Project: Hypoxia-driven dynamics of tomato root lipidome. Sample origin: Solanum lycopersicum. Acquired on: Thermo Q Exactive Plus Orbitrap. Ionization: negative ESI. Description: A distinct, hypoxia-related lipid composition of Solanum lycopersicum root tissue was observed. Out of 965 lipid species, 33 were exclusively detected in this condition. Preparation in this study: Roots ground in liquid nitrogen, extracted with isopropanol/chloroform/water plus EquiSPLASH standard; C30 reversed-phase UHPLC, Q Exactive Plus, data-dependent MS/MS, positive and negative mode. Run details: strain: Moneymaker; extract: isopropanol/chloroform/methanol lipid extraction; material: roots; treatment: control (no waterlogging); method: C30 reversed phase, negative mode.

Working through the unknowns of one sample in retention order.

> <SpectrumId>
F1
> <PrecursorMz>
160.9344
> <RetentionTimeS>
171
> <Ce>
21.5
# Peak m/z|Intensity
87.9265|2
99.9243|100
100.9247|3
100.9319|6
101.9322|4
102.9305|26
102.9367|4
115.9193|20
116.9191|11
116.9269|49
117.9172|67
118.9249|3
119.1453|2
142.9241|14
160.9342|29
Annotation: Likely inorganic or metal-containing ion. (p = 0.80) The spectrum may be mixed.

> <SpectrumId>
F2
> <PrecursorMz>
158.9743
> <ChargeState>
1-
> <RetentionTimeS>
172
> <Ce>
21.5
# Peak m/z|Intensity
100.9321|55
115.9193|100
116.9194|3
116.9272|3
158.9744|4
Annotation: Likely inorganic or metal-containing ion. (p = 0.80)

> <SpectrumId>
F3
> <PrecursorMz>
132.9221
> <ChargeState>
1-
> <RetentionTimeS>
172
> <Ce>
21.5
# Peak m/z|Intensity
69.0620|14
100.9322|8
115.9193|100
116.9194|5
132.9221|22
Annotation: Likely inorganic or metal-containing ion. A better scan would help confirm this. (p = 0.78)

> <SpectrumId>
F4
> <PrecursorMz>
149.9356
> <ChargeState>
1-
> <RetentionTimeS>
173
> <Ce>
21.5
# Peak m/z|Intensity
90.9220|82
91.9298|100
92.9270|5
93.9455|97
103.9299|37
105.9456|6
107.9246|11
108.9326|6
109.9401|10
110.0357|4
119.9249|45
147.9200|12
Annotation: Likely inorganic or metal-containing ion. (p = 0.80)

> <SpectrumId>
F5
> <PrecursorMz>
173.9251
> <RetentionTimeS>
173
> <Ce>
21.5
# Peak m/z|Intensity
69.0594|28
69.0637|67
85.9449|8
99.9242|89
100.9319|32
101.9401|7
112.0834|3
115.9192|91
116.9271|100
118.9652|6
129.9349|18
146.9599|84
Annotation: Likely inorganic or metal-containing ion. (p = 0.80)

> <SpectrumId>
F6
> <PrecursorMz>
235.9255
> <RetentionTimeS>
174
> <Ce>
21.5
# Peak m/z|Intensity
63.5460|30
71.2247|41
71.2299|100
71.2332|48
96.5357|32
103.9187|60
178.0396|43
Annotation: Likely inorganic or metal-containing ion. A better scan would help confirm this. (p = 0.78)

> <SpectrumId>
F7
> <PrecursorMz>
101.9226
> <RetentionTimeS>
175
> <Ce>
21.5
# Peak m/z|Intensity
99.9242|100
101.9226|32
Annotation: Likely inorganic or metal-containing ion. A better scan would help confirm this. (p = 0.78) The spectrum may be mixed.

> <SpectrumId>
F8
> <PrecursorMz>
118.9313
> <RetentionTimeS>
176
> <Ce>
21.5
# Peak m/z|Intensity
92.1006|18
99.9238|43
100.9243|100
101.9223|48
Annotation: Likely inorganic or metal-containing ion. (p = 0.80) The spectrum may be mixed.

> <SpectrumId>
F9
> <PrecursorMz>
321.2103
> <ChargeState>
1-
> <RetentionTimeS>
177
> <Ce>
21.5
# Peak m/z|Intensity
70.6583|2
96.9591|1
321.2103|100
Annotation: Ion formula probably C16H33O4S-. A better scan would help confirm this.

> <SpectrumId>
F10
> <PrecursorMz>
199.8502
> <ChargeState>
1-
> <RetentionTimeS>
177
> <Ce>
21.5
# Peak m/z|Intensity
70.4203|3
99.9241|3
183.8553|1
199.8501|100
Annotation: Likely inorganic or metal-containing ion. A better scan would help confirm this. (p = 0.78)

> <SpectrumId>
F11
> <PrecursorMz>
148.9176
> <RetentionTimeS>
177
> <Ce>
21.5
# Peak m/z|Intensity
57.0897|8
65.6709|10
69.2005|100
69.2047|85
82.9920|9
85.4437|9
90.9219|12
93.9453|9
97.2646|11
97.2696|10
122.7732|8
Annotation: Likely inorganic or metal-containing ion. A better scan would help confirm this. (p = 0.78)

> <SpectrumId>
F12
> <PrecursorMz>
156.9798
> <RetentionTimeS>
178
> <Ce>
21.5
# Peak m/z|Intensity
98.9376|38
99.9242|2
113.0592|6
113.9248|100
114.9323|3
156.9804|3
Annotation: Likely inorganic or metal-containing ion. (p = 0.80)

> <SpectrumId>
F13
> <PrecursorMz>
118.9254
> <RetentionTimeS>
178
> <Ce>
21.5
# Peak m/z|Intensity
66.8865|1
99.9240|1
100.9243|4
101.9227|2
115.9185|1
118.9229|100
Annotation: Likely inorganic or metal-containing ion. (p = 0.80)

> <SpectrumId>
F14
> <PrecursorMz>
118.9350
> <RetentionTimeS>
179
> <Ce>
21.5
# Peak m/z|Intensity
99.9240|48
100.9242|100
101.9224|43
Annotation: Likely inorganic or metal-containing ion. A better scan would help confirm this. (p = 0.78) The spectrum may be mixed.

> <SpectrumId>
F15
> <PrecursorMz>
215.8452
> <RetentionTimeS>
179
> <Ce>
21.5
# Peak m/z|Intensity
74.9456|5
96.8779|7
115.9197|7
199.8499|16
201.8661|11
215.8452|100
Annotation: Likely inorganic or metal-containing ion. (p = 0.65)

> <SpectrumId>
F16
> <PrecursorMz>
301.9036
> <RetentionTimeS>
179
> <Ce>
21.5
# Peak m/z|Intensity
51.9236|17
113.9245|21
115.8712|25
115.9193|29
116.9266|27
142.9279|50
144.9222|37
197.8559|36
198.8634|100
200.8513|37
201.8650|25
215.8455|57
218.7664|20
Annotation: Likely inorganic or metal-containing ion. (p = 0.80)

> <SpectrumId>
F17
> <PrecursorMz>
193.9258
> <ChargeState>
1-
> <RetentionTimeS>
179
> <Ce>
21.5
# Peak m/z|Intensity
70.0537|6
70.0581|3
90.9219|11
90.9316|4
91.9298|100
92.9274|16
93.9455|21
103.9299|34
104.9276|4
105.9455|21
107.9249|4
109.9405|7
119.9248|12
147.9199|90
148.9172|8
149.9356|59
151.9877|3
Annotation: Likely inorganic or metal-containing ion. (p = 0.80)

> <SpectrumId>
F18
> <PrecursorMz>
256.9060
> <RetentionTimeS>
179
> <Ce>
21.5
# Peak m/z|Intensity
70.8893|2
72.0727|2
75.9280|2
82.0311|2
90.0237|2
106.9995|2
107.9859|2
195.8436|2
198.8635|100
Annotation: Likely inorganic or metal-containing ion. A better scan would help confirm this. (p = 0.78)

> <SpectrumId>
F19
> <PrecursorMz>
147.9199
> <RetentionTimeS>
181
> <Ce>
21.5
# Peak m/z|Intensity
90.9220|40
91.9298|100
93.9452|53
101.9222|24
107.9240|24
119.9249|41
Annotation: Likely inorganic or metal-containing ion. (p = 0.80)
